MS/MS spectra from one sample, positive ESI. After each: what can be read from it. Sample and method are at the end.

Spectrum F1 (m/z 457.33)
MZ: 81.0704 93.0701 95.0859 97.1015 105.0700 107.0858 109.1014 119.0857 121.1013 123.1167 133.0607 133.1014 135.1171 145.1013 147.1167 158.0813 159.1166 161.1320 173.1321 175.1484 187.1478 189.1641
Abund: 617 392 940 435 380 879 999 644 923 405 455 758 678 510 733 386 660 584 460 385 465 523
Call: Small ions: 158.0813 C7H12NO3+, 119.0857 C9H11+, 109.1014 C8H13+, 107.0858 C8H11+, 105.0700 C8H9+, 97.1015 C7H13+, 95.0859 C7H11+, 93.0701 C7H9+, 81.0704 C6H9+. Retention 4.1 min.

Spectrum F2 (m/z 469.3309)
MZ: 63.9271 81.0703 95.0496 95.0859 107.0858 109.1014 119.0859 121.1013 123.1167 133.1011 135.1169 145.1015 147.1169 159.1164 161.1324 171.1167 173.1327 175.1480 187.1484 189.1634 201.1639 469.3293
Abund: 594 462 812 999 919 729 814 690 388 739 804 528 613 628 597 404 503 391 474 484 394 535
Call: Small ions: 171.1167 C13H15+, 119.0859 C9H11+, 109.1014 C8H13+, 107.0858 C8H11+, 95.0859 C7H11+, 95.0496 C6H7O+, 81.0703 C6H9+. Retention 4.1 min.

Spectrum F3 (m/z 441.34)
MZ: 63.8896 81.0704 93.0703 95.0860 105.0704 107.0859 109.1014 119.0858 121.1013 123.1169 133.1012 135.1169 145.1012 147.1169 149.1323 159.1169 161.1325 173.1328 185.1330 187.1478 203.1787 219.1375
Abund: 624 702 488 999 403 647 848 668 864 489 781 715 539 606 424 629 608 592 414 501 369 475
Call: Small ions: 119.0858 C9H11+, 109.1014 C8H13+, 107.0859 C8H11+, 105.0704 C8H9+, 95.0860 C7H11+, 93.0703 C7H9+, 81.0704 C6H9+. Retention 4.1 min.

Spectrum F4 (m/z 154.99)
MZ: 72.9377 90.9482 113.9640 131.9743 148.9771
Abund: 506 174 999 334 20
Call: Likely inorganic or metal-containing ion. Retention 4.1 min.

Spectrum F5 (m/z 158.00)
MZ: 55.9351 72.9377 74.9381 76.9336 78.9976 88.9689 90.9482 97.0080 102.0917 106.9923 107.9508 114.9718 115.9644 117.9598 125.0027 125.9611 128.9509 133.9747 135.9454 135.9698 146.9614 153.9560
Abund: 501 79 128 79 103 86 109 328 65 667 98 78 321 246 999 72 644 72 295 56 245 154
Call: Likely inorganic or metal-containing ion. Retention 4.1 min.

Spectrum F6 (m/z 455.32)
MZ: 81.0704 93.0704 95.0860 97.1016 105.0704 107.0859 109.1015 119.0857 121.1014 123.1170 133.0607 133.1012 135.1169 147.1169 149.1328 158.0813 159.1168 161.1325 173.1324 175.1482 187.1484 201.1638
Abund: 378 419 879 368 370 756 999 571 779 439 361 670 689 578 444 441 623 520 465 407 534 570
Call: Small ions: 119.0857 C9H11+, 109.1015 C8H13+, 107.0859 C8H11+, 105.0704 C8H9+, 97.1016 C7H13+, 95.0860 C7H11+, 93.0704 C7H9+, 81.0704 C6H9+. Retention 4.1 min.

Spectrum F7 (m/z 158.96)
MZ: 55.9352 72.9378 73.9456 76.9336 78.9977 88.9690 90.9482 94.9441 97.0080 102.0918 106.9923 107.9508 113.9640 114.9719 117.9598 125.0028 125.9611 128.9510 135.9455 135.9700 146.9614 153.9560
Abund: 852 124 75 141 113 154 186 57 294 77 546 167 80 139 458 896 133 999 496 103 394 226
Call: Likely inorganic or metal-containing ion. Retention 4.1 min.

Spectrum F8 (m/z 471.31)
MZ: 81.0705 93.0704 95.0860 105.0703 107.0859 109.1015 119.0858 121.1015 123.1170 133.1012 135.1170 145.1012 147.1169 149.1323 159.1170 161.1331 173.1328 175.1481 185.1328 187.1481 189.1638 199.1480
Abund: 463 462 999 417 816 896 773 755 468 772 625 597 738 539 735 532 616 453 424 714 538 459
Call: Small ions: 119.0858 C9H11+, 109.1015 C8H13+, 107.0859 C8H11+, 105.0703 C8H9+, 95.0860 C7H11+, 93.0704 C7H9+, 81.0705 C6H9+. Retention 4.1 min.

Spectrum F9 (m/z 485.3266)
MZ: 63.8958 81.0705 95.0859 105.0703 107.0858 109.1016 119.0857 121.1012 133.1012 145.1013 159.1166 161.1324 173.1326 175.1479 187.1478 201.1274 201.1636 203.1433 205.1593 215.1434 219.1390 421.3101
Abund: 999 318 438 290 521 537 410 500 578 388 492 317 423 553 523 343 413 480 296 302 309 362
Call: Small ions: 119.0857 C9H11+, 109.1016 C8H13+, 107.0858 C8H11+, 105.0703 C8H9+, 95.0859 C7H11+, 81.0705 C6H9+. Retention 4.1 min.

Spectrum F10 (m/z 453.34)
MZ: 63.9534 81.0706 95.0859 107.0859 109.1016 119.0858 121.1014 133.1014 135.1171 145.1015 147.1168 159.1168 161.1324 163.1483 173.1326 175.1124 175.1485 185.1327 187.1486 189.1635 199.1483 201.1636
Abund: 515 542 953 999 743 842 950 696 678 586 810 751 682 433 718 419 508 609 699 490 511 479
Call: Small ions: 163.1483 C12H19+, 119.0858 C9H11+, 109.1016 C8H13+, 107.0859 C8H11+, 95.0859 C7H11+, 81.0706 C6H9+. Retention 4.1 min.

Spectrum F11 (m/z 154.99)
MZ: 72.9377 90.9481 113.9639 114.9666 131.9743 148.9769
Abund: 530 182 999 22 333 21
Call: Likely inorganic or metal-containing ion. Retention 4.2 min.

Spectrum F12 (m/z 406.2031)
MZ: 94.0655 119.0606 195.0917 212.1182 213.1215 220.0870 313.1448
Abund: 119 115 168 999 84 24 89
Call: Small ions: 119.0606 C7H7N2+, 94.0655 C6H8N+. Retention 4.2 min.

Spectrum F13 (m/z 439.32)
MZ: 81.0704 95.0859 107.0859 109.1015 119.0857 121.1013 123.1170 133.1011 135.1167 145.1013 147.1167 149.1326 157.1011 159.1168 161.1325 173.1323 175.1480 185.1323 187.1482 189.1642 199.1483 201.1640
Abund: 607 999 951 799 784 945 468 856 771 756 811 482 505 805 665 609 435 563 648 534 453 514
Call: Small ions: 157.1011 C12H13+, 119.0857 C9H11+, 109.1015 C8H13+, 107.0859 C8H11+, 95.0859 C7H11+, 81.0704 C6H9+. Retention 4.2 min.

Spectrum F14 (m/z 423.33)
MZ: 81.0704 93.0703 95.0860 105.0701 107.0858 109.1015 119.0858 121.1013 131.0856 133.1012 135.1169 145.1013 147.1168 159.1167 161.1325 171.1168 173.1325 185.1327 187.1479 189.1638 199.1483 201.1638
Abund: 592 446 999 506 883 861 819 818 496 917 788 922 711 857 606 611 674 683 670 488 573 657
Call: Small ions: 171.1168 C13H15+, 131.0856 C10H11+, 119.0858 C9H11+, 109.1015 C8H13+, 107.0858 C8H11+, 105.0701 C8H9+, 95.0860 C7H11+, 93.0703 C7H9+, 81.0704 C6H9+. Retention 4.2 min.

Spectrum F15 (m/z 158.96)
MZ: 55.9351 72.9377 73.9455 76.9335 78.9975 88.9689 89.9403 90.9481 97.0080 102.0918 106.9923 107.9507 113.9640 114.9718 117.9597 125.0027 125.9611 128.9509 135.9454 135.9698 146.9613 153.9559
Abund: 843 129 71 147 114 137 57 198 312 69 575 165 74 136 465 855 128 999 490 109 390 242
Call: Likely inorganic or metal-containing ion. Retention 4.2 min.

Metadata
Organism or sample type: Euphorbiaceae
Instrument: Q-Exactive Plus
Preparation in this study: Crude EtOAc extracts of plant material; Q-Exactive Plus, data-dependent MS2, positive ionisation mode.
Material: plant crude extract
Extract: ethyl acetate
Method: Q-Exactive Plus, ddMS2, positive mode
Setting: New Caledonia
Title: New Caledonian Euphorbiaceae part1
MassIVE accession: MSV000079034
